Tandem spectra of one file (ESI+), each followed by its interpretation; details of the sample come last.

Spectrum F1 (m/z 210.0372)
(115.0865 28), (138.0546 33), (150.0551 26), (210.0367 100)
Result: Ion formula C7H9NNaO5+; adduct and structure open. Another ion of the same compound would help confirm this. RT = 186 s

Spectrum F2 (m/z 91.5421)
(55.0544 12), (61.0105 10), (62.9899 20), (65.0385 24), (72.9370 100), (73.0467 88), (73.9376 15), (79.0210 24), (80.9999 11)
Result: Unknown. RT = 189 s

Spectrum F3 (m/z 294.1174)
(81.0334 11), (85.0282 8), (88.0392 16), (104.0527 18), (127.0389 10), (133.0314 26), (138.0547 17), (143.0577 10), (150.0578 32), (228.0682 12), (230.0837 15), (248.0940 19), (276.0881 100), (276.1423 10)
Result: Ion formula C11H20NO8+; adduct and structure open. This scan alone may not settle the call. Some main peaks are unassigned, so the spectrum may be mixed. RT = 193 s

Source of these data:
Sample origin: Homo sapiens
Preparation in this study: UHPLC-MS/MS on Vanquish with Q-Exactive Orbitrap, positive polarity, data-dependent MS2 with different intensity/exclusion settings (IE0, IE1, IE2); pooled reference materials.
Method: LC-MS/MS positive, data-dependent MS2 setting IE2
Extract: wet
Treatment: omnivore diet
Material: stool
Data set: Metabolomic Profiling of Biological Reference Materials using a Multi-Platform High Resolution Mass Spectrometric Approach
